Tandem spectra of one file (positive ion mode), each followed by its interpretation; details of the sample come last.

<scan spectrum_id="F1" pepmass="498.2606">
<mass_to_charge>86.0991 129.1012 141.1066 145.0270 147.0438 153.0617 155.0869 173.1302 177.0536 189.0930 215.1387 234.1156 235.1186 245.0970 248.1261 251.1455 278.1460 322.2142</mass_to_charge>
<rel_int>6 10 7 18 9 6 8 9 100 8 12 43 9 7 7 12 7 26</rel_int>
<assignment>"" "C6H13N2O+" "" "" "C9H7O2+" "" "" "" "C10H9O3+" "" "C10H19N2O3+" "C16H14N2+•" "" "" "C14H18NO3+" "" "" "C22H28NO+"</assignment>
</scan>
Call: [M+H]+ of C27H35N3O6; a weak lead is Di-feruloyl-spermidine, COc1cc(C=CC(=O)NCCCCNCCCNC(=O)C=Cc2ccc(O)c(OC)c2)ccc1O or something close to it. Estimated probability 0.56. Eluted at 3.8 min.
Ranked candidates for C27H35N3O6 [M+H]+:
Di-feruloyl-spermidine, COc1cc(C=CC(=O)NCCCCNCCCNC(=O)C=Cc2ccc(O)c(OC)c2)ccc1O 0.45
not listed 0.55

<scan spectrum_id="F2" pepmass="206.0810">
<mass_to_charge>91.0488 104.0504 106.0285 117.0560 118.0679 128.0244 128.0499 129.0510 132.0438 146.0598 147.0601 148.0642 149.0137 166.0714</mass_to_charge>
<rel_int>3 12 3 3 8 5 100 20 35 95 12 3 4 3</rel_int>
<assignment>"" "" "" "" "" "" "C9H6N+ (C2H6O3 lost)" "" "C8H6NO+ (C3H6O2 lost)" "C9H8NO+ (C2H4O2 lost)" "" "" "" ""</assignment>
</scan>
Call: Ion formula probably C11H12NO3+. Possibly formed in the source. Estimated probability 0.77. Eluted at 3.8 min.

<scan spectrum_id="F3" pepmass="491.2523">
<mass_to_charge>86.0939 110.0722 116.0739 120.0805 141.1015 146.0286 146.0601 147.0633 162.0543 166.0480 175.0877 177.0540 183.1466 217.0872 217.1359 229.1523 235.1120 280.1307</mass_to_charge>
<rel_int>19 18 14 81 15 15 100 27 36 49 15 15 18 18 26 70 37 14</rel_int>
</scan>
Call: By mass alone: 120.0805 C8H10N+. Eluted at 3.9 min.

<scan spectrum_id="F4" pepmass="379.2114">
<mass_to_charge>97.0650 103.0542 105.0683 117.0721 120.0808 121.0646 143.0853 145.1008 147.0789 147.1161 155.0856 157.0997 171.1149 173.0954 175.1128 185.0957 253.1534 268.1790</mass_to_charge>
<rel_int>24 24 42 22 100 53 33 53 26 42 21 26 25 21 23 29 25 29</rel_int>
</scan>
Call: By mass alone: 155.0856 C12H11+, 147.1161 C11H15+, 145.1008 C11H13+, 143.0853 C11H11+, 121.0646 C8H9O+, 120.0808 C8H10N+, 103.0542 C8H7+, 97.0650 C6H9O+. Eluted at 3.9 min.

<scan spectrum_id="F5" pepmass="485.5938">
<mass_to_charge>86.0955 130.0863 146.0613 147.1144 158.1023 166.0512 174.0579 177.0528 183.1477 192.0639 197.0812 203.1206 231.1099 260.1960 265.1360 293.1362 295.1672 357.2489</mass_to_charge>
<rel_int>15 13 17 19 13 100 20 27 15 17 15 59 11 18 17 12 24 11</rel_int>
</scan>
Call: By mass alone: 130.0863 C6H12NO2+, 86.0955 C5H12N+. Eluted at 3.9 min.

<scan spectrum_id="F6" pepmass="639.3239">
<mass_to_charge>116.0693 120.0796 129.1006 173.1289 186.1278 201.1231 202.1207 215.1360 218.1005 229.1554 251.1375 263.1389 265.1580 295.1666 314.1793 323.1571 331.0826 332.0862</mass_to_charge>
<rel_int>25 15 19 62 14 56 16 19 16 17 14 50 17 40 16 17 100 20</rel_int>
<assignment>"C5H10NO2+" "C8H10N+" "" "C8H17N2O2+" "C13H16N+" "C9H17N2O3+" "C11H14N4+•" "" "" "C14H19N3+•" "C13H19N2O3+" "C14H19N2O3+" "C19H21O+" "C18H21N3O+•" "C12H28NO8+" "" "" ""</assignment>
</scan>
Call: Ion formula probably C30H47N4O11+. This scan alone may not settle the call. Estimated probability 0.61. Eluted at 3.9 min.

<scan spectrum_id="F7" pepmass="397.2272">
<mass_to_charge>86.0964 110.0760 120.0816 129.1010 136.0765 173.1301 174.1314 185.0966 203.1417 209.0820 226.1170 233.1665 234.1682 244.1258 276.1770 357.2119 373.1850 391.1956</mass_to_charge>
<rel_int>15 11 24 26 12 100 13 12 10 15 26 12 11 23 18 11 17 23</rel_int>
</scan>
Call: By mass alone: 86.0964 C5H12N+. Eluted at 3.9 min.

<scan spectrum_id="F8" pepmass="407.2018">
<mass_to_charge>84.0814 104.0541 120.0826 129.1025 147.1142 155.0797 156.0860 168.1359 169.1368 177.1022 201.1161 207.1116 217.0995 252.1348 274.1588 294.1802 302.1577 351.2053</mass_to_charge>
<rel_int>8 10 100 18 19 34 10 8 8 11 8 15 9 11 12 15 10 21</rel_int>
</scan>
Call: By mass alone: 129.1025 C6H13N2O+. Eluted at 4.0 min.

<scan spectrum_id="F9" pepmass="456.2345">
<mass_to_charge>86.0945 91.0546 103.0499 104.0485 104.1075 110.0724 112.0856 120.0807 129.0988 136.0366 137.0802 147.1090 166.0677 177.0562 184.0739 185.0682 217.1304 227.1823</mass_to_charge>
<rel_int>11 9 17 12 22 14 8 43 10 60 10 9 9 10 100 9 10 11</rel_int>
<assignment>"" "C7H7+" "" "C7H6N+" "C5H14NO+" "" "" "C8H10N+" "" "" "C5H13O4+" "" "" "C13H7N+•" "" "" "" ""</assignment>
</scan>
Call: C19H39NO9P+; most likely C19H38NO9P as [M+H]+. No structure assigned. Likely class: Glycerophospholipids. This scan alone may not settle the call. Estimated probability 0.71. Eluted at 4.0 min.

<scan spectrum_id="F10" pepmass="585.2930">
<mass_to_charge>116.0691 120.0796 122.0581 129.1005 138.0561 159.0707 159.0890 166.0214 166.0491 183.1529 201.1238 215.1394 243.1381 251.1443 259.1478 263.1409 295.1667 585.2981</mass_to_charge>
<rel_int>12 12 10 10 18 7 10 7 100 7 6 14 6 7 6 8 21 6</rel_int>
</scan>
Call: By mass alone: 120.0796 C8H10N+. Eluted at 4.0 min.

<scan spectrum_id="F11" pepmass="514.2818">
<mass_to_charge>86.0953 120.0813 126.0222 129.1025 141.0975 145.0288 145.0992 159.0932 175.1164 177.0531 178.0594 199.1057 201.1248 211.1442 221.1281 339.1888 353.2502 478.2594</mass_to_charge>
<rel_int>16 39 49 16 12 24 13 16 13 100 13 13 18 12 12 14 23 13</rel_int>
<assignment>"C5H12N+" "C8H10N+" "C2H8NO3S+" "" "" "C9H5O2+" "" "" "" "C10H9O3+" "" "" "" "" "" "" "C21H37O2S+" "C26H40NO5S+ (2 H2O lost)"</assignment>
</scan>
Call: C26H44NO7S+; most likely C26H43NO7S as [M+H]+. No structure assigned. Likely class: Steroids and steroid derivatives. This scan alone may not settle the call. Estimated probability 0.78. Eluted at 4.1 min.
Ranked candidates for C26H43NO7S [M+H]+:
7-oxo-taurodeoxycholate, CC(CCC(=O)NCCS(=O)(=O)O)C1CCC2C3C(=O)CC4CC(O)CCC4(C)C3CC(O)C12C 0.13
CC(CCC(=O)NCCS(=O)(=O)O)C1CCC2C3C(=O)C(O)C4CC(O)CCC4(C)C3CCC12C (in silico) 0.11
not listed 0.76

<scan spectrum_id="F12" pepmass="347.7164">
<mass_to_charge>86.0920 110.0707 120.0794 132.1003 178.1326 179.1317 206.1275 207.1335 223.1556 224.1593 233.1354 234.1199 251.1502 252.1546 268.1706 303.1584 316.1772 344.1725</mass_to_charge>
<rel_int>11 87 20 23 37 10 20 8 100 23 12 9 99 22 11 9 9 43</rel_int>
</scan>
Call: By mass alone: 110.0707 C5H8N3+. Eluted at 4.1 min.

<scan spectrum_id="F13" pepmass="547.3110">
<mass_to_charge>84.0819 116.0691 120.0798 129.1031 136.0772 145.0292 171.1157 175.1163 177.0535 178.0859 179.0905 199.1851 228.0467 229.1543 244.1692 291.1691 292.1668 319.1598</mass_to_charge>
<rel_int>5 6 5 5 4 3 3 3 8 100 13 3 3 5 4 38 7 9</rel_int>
<assignment>"" "" "C8H10N+" "" "" "" "" "" "C10H9O3+" "C10H12NO2+" "" "" "" "C11H21N2O3+" "" "C16H23N2O3+" "" "C12H23N4O6+"</assignment>
</scan>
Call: C28H43N4O7+; most likely C28H42N4O7 as [M+H]+. No structure assigned. Estimated probability 0.77. Eluted at 4.1 min.

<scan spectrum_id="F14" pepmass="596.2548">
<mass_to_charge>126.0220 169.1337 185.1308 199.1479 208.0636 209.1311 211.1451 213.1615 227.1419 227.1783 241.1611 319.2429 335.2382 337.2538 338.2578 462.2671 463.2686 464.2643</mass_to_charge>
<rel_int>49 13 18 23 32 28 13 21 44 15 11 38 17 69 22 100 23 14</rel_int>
<assignment>"C2H8NO3S+" "" "" "C15H19+" "C7H14NO4S+" "C16H17+" "" "" "C16H19O+" "C17H23+" "C14H25OS+" "C21H35S+" "C21H35OS+" "C21H37OS+" "" "" "" ""</assignment>
</scan>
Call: [M+H]+ of C26H45NO10S2; a weak lead is 3-Sulfocholyltaurine, CC(CCC(=O)NCCS(=O)(=O)O)C1CCC2C3C(O)CC4CC(OS(=O)(=O)O)CCC4(C)C3CC(O)C12C or something close to it. Estimated probability 0.52. Eluted at 4.1 min.
Ranked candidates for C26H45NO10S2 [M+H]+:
3-Sulfocholyltaurine, CC(CCC(=O)NCCS(=O)(=O)O)C1CCC2C3C(O)CC4CC(OS(=O)(=O)O)CCC4(C)C3CC(O)C12C 0.40
CC(CCC(=O)NCCS(=O)(=O)O)C1CCC2C3C(OS(=O)(=O)O)CC4CC(O)CCC4(C)C3CC(O)C12C 0.13
CC(CCC(=O)NCCS(=O)(=O)O)C1CCC2C3C(OS(=O)(=O)O)C(O)C4CC(O)CCC4(C)C3CCC12C 0.06
not listed 0.41

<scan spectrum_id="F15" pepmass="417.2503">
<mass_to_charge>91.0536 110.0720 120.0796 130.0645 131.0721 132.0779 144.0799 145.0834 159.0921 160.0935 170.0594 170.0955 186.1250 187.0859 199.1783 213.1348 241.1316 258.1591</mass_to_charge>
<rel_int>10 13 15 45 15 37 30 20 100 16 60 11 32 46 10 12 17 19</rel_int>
<assignment>"C7H7+" "" "C8H10N+" "C9H8N+" "C9H9N+•" "" "C10H10N+" "" "C10H11N2+" "" "C11H8NO+" "C12H12N+" "" "C11H11N2O+" "" "C9H17N4O2+" "C15H17N2O+" "C15H20N3O+"</assignment>
</scan>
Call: [M+H]+ of C22H32N4O4; a weak lead is CC(C)CC(NC(=O)C(NC(=O)C(N)Cc1c[nH]c2ccccc12)C(C)C)C(=O)O or something close to it. Estimated probability 0.52. Eluted at 4.1 min.
Ranked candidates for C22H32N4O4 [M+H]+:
CC(C)CC(NC(=O)C(NC(=O)C(N)Cc1c[nH]c2ccccc12)C(C)C)C(=O)O 0.23
CCC(C)C(NC(=O)C(NC(=O)C(N)Cc1c[nH]c2ccccc12)C(C)C)C(=O)O 0.07
not listed 0.70

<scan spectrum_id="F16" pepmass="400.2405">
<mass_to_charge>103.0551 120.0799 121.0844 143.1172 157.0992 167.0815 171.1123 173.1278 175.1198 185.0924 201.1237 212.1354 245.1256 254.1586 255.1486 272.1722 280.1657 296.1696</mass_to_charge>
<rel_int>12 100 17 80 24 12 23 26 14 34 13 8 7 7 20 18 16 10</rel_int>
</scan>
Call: By mass alone: 171.1123 C8H15N2O2+, 120.0799 C8H10N+. Eluted at 4.2 min.

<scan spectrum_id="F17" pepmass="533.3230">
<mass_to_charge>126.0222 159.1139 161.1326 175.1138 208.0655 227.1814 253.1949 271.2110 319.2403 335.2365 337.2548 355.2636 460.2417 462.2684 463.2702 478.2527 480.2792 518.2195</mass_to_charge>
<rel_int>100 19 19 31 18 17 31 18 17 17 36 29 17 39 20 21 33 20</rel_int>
<assignment>"C2H8NO3S+" "" "C12H17+" "C9H19OS+" "C10H12N2OS+•" "C14H27S+" "C19H25+" "" "" "" "C21H37OS+" "" "" "" "C23H43O7S+ (C3H6N2 lost)" "" "" ""</assignment>
</scan>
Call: C26H49N2O7S+; most likely C26H45NO7S as [M+NH4]+. No structure assigned. Likely class: Steroids and steroid derivatives. Estimated probability 0.78. Eluted at 4.3 min.
Ranked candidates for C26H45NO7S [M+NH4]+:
taurohyocholic acid, CC(CCC(=O)NCCS(=O)(=O)O)C1CCC2C3C(O)C(O)C4CC(O)CCC4(C)C3CCC12C 0.09
CC(CCC(=O)NCCS(=O)(=O)O)C1CCC2C3(O)CCC4CC(O)CCC4(C)C3CC(O)C12C 0.05
not listed 0.86

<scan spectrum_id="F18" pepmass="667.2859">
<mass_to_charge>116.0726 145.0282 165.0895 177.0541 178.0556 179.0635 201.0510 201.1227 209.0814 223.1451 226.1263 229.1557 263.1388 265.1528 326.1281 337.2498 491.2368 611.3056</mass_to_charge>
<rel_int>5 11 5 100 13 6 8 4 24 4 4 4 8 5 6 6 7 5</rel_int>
<assignment>"" "C9H5O2+" "C10H13O2+" "C10H9O3+" "" "" "C7H9N2O5+" "C9H17N2O3+" "" "" "" "" "C14H19N2O3+" "C14H21N2O3+" "" "C24H33O+" "C25H35N2O8+" ""</assignment>
</scan>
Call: Ion formula probably C35H43N2O11+. Estimated probability 0.75. Eluted at 4.3 min.

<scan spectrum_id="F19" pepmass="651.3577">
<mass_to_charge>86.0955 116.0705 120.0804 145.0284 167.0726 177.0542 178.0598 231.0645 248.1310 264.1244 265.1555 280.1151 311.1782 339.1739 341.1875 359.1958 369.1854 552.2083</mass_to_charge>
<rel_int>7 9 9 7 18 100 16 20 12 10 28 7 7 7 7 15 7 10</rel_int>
<assignment>"C5H12N+" "C5H10NO2+" "C8H10N+" "C9H5O2+" "C12H9N+•" "C10H9O3+" "" "C13H11O4+" "C17H16N2+•" "C17H16N2O+•" "C17H19N3+•" "" "C24H23+" "" "" "C20H27N2O4+" "C14H29N2O9+" ""</assignment>
</scan>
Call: C32H51N4O10+; most likely C32H50N4O10 as [M+H]+. No structure assigned. This scan alone may not settle the call. Estimated probability 0.79. Eluted at 4.3 min.
Ranked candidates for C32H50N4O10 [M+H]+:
CC(C)CC(NC(=O)C(Cc1ccccc1)NCC(=O)C(O)C(O)C(O)CO)C(=O)NC(CC(C)C)C(=O)N1CCCC1C(=O)O (in silico) 0.13
not listed 0.87

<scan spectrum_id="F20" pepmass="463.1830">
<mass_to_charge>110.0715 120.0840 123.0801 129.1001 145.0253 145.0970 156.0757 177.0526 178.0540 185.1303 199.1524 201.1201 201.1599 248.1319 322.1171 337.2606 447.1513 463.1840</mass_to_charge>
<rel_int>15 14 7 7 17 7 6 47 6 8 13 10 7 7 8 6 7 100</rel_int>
<assignment>"" "" "C8H11O+" "" "C7H6NaO2+" "C6H13N2O2+" "" "C8H10NaO3+" "" "" "" "C7H18N2NaO3+" "" "" "C18H19NaO4+•" "" "C23H24N2NaO6+ (CH4 lost)" "precursor"</assignment>
</scan>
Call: Likely Diferuloyl putrescine, COc1cc(C=CC(=O)NCCCCNC(=O)C=Cc2ccc(O)c(OC)c2)ccc1O (C24H28N2O6, [M+Na]+). Likely class: Cinnamic acids and derivatives. This ion alone may not settle the call. Estimated probability 0.74. Eluted at 4.4 min.

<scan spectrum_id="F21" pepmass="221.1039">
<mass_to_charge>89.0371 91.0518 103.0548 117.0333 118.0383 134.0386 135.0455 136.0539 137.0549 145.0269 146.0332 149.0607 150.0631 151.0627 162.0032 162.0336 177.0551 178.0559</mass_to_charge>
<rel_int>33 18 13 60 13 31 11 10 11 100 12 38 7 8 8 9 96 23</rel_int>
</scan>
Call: Reads as calcium adduct ion (CaC6H19N3O3+). Estimated probability 0.62. Eluted at 4.4 min.

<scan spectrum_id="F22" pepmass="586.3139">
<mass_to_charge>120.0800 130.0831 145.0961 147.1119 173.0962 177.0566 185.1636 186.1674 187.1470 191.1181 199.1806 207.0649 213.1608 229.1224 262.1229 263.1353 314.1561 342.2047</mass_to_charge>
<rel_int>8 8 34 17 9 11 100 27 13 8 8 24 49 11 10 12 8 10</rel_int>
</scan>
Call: By mass alone: 147.1119 C6H15N2O2+, 145.0961 C6H13N2O2+, 120.0800 C8H10N+. Eluted at 4.4 min.

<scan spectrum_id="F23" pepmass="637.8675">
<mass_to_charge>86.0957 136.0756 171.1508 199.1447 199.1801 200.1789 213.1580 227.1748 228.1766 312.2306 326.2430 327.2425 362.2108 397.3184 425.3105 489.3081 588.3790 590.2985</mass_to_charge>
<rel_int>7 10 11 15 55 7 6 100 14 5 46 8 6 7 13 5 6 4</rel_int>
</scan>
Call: By mass alone: 136.0756 C8H10NO+, 86.0957 C5H12N+. Eluted at 4.4 min.

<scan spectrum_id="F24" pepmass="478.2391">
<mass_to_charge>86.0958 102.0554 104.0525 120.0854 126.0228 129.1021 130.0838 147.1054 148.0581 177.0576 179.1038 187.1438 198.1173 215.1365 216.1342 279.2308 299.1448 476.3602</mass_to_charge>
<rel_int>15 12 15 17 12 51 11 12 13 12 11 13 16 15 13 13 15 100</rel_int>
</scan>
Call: By mass alone: 129.1021 C6H13N2O+, 102.0554 C4H8NO2+, 86.0958 C5H12N+. Eluted at 4.5 min.

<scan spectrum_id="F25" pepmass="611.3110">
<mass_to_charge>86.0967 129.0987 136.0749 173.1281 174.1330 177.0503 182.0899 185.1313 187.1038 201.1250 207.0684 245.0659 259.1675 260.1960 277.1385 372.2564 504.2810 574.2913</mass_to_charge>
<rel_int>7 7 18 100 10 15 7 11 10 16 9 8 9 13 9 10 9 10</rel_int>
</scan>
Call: By mass alone: 173.1281 C8H17N2O2+, 86.0967 C5H12N+. Eluted at 4.5 min.

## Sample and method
Species: Mus musculus
Mass spectrometer: maXis
Extract: methanol-water (7:3)
Material: colon
Background: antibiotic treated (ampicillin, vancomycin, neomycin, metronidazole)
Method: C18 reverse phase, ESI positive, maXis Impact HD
Health: healthy
Treatment: gavage of Glycocholic acid
Dataset: Antibiotic Mice All Tissue
